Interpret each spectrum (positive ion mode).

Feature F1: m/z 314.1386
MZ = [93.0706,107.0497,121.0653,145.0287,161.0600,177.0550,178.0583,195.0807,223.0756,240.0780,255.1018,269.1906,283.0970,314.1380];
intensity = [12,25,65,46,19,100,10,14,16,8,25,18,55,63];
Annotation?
Neutral losses: CH5N to 283.0970, C3H9NO2 to 223.0756. Candidate ion formulas, none certain: C18H20NO4+ (score 0.81, explains 79%). If C18H20NO4+: fragments: 283.0970 C17H15O4+, 255.1018 C16H15O3+, 223.0756 C15H11O2+, 195.0807 C14H11O+, 177.0550 C10H9O3+, 161.0600 C10H9O2+, 145.0287 C9H5O2+, 121.0653 C8H9O+, 107.0497 C7H7O+, 93.0706 C7H9+. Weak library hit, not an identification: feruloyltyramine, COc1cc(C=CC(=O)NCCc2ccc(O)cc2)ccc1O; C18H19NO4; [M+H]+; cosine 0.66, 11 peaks. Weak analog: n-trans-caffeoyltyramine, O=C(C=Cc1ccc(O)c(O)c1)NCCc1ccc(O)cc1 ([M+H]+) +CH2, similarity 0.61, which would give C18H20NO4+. It comes off at 589 s.

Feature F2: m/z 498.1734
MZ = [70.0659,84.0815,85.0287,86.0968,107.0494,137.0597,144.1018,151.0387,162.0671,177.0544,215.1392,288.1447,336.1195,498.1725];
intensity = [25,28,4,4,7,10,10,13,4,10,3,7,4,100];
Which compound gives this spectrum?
Low-mass fragments fit 107.0494 C7H7O+, 86.0968 C5H12N+, 85.0287 C4H5O2+, 84.0815 C5H10N+. No formula scored well. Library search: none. It comes off at 591 s.

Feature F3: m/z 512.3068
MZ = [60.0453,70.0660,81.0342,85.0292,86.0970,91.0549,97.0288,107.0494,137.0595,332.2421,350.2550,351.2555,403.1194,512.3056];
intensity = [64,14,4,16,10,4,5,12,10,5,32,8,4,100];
ann = ["C2H6NO+","C4H8N+","C5H5O+","C4H5O2+","C5H12N+","C7H7+","C5H5O2+","C7H7O+","C8H9O2+","","C17H36NO6+","","","C23H46NO11+ precursor"]
Best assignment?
Ion formula probably C23H46NO11+. (p = 0.51). It comes off at 592 s.

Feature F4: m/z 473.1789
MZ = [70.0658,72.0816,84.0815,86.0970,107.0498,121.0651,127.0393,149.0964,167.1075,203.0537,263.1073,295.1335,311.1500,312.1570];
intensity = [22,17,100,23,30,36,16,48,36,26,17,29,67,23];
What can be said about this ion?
Low-mass fragments fit 167.1075 C10H15O2+, 149.0964 C10H13O+, 127.0393 C6H7O3+, 121.0651 C8H9O+, 107.0498 C7H7O+, 86.0970 C5H12N+, 84.0815 C5H10N+, 70.0658 C4H8N+. No formula scored well. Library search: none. It comes off at 593 s.

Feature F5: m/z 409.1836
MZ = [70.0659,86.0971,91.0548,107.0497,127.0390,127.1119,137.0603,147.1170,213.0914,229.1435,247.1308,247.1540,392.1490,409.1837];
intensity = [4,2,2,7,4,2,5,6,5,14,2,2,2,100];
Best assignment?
Neutral losses: C6H10O5 to 247.1308. Low-mass fragments fit 147.1170 C11H15+, 137.0603 C8H9O2+, 127.1119 C8H15O+, 107.0497 C7H7O+, 91.0548 C7H7+, 86.0971 C5H12N+. No formula scored well. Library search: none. It comes off at 595 s.

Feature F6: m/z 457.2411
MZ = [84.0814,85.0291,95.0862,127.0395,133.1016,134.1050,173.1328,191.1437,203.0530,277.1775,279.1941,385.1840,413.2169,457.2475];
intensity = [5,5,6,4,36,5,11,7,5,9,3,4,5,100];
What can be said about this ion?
Neutral losses: C6H12O6 to 277.1775. Low-mass fragments fit 173.1328 C13H17+, 133.1016 C10H13+, 127.0395 C6H7O3+, 95.0862 C7H11+, 85.0291 C4H5O2+, 84.0814 C5H10N+. No formula scored well. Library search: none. It comes off at 596 s.

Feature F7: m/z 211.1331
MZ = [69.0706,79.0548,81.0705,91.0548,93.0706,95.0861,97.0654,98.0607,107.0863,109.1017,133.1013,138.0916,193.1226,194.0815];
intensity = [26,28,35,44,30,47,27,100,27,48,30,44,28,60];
ann = ["C5H9+","C6H7+","C6H9+","C7H7+","C7H9+","C7H11+","C6H9O+","","C8H11+","C8H13+","C10H13+ loss of C2H6O3","","C12H17O2+ loss of H2O",""]
What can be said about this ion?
Likely formula C12H18O3 ([M+H]+, ion C12H19O3+). (p = 0.72). It comes off at 598 s.

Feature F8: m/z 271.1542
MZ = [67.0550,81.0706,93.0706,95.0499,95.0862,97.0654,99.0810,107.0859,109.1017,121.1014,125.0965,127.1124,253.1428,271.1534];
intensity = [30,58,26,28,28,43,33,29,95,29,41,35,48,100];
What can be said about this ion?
Neutral losses: C6H10O4 to 125.0965, C6H10O5 to 109.1017. Low-mass fragments fit 127.1124 C8H15O+, 125.0965 C8H13O+, 121.1014 C9H13+, 109.1017 C8H13+, 107.0859 C8H11+, 99.0810 C6H11O+, 97.0654 C6H9O+, 95.0862 C7H11+, 95.0499 C6H7O+, 93.0706 C7H9+, 81.0706 C6H9+, 67.0550 C5H7+. No formula scored well. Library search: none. It comes off at 598 s.

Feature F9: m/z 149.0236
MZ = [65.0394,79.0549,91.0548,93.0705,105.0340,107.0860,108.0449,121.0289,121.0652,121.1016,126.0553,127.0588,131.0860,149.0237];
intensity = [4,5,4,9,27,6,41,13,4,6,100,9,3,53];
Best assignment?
Ion formula C8H5O3+; adduct and structure open. Possibly formed in the source. It comes off at 602 s.

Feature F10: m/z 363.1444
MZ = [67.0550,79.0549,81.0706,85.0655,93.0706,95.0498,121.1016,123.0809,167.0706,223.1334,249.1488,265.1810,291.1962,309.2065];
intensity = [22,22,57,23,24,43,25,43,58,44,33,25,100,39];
ann = ["C5H7+","C6H7+","C6H9+","C5H9O+","C7H9+","C6H7O+","C9H13+","C8H11O+","C9H11O3+","C13H19O3+","C15H21O3+","","",""]
What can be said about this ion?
Ion formula probably C19H23O7+. Another ion of the same compound would help confirm this. (p = 0.72). It comes off at 602 s.

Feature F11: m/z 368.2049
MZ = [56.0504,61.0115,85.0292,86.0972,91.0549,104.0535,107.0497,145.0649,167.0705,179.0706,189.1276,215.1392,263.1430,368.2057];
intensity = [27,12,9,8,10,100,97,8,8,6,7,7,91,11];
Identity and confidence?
Low-mass fragments fit 145.0649 C10H9O+, 107.0497 C7H7O+, 91.0549 C7H7+, 86.0972 C5H12N+, 85.0292 C4H5O2+. No formula scored well. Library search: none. It comes off at 602 s.

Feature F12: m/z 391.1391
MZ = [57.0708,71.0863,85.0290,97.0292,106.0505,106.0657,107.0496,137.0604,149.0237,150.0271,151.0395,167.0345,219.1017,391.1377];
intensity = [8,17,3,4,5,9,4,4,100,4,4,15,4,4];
ann = ["C4H9+","C5H11+","","","","","C7H7O+","","C8H5O3+","","C8H7O3+","C8H7O4+","C13H15O3+","C20H23O8+ precursor"]
Best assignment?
Ion formula probably C20H23O8+. Another ion of the same compound would help confirm this. (p = 0.68). It comes off at 604 s.

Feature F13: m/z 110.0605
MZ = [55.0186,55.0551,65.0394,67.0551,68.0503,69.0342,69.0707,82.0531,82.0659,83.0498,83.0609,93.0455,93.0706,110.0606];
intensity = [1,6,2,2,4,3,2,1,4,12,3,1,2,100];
ann = ["C3H3O+ loss of C3H5N","C4H7+ loss of C2HNO","C5H5+ loss of CH3NO","C5H7+ loss of HNCO","C4H6N+ loss of C2H2O","C4H5O+ loss of C2H3N","","","C5H8N+ loss of CO","C5H7O+ loss of HCN","","","","C6H8NO+ precursor"]
Which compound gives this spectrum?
Likely formula C6H7NO ([M+H]+, ion C6H8NO+). (p = 0.71). It comes off at 605 s.

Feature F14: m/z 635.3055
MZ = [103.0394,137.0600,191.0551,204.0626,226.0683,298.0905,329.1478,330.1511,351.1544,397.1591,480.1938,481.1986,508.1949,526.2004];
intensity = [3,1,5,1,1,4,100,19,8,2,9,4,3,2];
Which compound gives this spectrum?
Candidate ion formulas, none certain: C32H44N4NaO8+ (score 0.11, explains 93%). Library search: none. It comes off at 606 s.

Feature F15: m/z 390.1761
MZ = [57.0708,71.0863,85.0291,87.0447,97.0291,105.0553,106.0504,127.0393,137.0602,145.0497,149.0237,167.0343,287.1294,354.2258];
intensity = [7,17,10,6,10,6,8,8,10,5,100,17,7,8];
ann = ["C4H9+","C5H11+","C4H5O2+","C4H7O2+","C5H5O2+","C4H9O3+","","C6H7O3+","C8H9O2+","C6H9O4+","C8H5O3+","C8H7O4+","",""]
Identity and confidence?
Likely formula C17H24O9 ([M+NH4]+, ion C17H28NO9+). (p = 0.76). It comes off at 608 s.

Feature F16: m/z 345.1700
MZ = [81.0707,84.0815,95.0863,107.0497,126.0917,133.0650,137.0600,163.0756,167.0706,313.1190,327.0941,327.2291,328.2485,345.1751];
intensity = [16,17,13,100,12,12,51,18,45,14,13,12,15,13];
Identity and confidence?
Low-mass fragments fit 133.0650 C9H9O+, 126.0917 C7H12NO+, 107.0497 C7H7O+, 95.0863 C7H11+, 84.0815 C5H10N+, 81.0707 C6H9+. No formula scored well. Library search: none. It comes off at 609 s.

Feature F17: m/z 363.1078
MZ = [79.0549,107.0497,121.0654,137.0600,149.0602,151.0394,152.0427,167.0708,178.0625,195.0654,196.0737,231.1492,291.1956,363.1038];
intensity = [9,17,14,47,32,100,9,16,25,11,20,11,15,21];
ann = ["C6H7+","C7H7O+","C8H9O+","C8H9O2+","C9H9O2+","C8H7O3+","","C9H11O3+","C10H10O3+•","C10H11O4+","C10H12O4+•","","",""]
Annotation?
Likely formula C18H18O8 ([M+H]+, ion C18H19O8+). (p = 0.85). It comes off at 610 s.
Structure candidates for C18H18O8 [M+H]+, most likely first: 0.18 COc1cc(C(=O)C(CO)Oc2ccc(C(=O)O)cc2OC)ccc1O (in silico); 0.82 none of these

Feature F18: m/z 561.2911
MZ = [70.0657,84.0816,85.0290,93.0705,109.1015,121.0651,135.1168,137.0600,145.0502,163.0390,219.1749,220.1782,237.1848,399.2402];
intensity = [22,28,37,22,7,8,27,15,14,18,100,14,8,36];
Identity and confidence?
Neutral losses: C6H10O5 to 399.2402. Low-mass fragments fit 145.0502 C6H9O4+, 121.0651 C8H9O+, 109.1015 C8H13+, 93.0705 C7H9+, 85.0290 C4H5O2+, 84.0816 C5H10N+, 70.0657 C4H8N+. No formula scored well. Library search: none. It comes off at 610 s.

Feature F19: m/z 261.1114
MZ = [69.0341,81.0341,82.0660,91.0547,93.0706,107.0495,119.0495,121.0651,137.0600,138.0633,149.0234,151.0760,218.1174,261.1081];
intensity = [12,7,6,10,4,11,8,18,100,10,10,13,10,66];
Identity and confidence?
Low-mass fragments fit 151.0760 C9H11O2+, 121.0651 C8H9O+, 107.0495 C7H7O+, 91.0547 C7H7+, 81.0341 C5H5O+, 69.0341 C4H5O+. Candidate ion formulas, none certain: C10H18ClN4O2+ (score 0.08, explains 79%). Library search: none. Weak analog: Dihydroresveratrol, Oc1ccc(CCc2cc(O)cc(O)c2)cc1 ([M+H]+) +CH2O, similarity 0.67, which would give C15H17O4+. It comes off at 612 s.

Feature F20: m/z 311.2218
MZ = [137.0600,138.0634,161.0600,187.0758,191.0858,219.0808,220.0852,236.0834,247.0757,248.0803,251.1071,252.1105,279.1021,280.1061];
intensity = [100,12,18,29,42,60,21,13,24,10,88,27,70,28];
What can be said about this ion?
Ion formula probably C18H31O4+. Much of the strong signal is not assigned to this ion. It comes off at 619 s.

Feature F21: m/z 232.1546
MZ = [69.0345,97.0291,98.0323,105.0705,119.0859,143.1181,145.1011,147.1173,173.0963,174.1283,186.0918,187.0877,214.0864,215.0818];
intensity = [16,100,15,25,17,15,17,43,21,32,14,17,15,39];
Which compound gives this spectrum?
Likely formula C11H18O4 ([M+NH4]+, ion C11H22NO4+). It comes off at 623 s.

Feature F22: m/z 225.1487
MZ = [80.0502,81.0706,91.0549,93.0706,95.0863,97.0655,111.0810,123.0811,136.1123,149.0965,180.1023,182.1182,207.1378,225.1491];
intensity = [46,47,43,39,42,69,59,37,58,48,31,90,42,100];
ann = ["","C6H9+","C7H7+","C7H9+","C7H11+","C6H9O+","C7H11O+","C8H11O+","","C10H13O+ loss of C3H8O2","","","","C13H21O3+ precursor"]
Which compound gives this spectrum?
Ion formula C13H21O3+; adduct and structure open. (p = 1.00). It comes off at 625 s.

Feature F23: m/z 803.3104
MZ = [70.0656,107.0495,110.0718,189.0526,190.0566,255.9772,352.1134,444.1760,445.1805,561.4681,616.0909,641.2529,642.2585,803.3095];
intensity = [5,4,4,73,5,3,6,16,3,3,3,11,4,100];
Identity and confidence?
Low-mass fragments fit 110.0718 C5H8N3+, 107.0495 C7H7O+, 70.0656 C4H8N+. No formula scored well. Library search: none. It comes off at 625 s.

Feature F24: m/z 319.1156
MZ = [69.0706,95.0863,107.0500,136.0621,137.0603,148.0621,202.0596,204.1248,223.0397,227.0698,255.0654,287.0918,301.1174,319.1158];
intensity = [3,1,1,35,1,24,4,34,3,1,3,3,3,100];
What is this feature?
Low-mass fragments fit 148.0621 C6H6N5+, 136.0621 C5H6N5+, 69.0706 C5H9+. Candidate ion formulas, none certain: C13H15N6O4+ (score 0.13, explains 77%). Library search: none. It comes off at 627 s.

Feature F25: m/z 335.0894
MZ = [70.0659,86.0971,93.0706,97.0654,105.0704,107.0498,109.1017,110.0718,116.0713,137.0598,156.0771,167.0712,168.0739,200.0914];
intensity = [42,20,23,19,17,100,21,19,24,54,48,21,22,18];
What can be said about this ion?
Low-mass fragments fit 167.0712 C9H11O3+, 156.0771 C6H10N3O2+, 116.0713 C5H10NO2+, 110.0718 C5H8N3+, 109.1017 C8H13+, 107.0498 C7H7O+, 105.0704 C8H9+, 97.0654 C6H9O+, 93.0706 C7H9+, 86.0971 C5H12N+, 70.0659 C4H8N+. No formula scored well. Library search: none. It comes off at 628 s.

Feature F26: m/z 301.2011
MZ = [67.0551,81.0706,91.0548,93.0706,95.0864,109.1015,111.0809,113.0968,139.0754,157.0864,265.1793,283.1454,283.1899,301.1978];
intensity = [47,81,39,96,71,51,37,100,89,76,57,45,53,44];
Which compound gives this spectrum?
Low-mass fragments fit 157.0864 C8H13O3+, 113.0968 C7H13O+, 111.0809 C7H11O+, 109.1015 C8H13+, 95.0864 C7H11+, 93.0706 C7H9+, 91.0548 C7H7+, 81.0706 C6H9+. No formula scored well. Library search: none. It comes off at 628 s.

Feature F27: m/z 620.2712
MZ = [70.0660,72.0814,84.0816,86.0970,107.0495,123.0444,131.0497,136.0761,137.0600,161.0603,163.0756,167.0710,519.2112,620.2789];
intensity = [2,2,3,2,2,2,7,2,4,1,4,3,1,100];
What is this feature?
Low-mass fragments fit 167.0710 C9H11O3+, 136.0761 C8H10NO+, 123.0444 C7H7O2+, 107.0495 C7H7O+, 86.0970 C5H12N+, 84.0816 C5H10N+, 72.0814 C4H10N+. No formula scored well. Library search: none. It comes off at 634 s.

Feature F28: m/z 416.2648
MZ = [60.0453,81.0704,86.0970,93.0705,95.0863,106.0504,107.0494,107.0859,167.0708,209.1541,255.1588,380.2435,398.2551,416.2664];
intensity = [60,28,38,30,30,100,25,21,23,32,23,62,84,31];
ann = ["C2H6NO+","C6H9+","C5H12N+","C7H9+","C7H11+","C3H8NO3+","C7H7O+","C8H11+","C9H11O3+","C13H21O2+","","","C21H36NO6+ loss of H2O","C21H38NO7+ precursor"]
What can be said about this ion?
Likely formula C21H37NO7 ([M+H]+, ion C21H38NO7+). (p = 0.84). It comes off at 635 s.

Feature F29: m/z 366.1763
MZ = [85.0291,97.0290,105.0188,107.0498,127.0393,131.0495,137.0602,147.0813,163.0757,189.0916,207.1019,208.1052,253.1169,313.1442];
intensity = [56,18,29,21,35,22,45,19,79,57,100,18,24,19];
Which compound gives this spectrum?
Candidate ion formulas, none certain: C15H28NO9+ (score 0.87, explains 88%). The first would be C15H24O9 as [M+NH4]+. If C15H28NO9+: main product ions: 207.1019 C12H15O3+, 189.0916 C12H13O2+, 163.0757 C10H11O2+, 147.0813 C10H11O+, 137.0602 C8H9O2+, 131.0495 C9H7O+, 127.0393 C6H7O3+, 107.0498 C7H7O+, 105.0188 C3H5O4+, 97.0290 C5H5O2+, 85.0291 C4H5O2+. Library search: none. It comes off at 637 s.

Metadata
Organism: Cyrtopodium glutiniferum
MS platform: Q Exactive Plus
Preparation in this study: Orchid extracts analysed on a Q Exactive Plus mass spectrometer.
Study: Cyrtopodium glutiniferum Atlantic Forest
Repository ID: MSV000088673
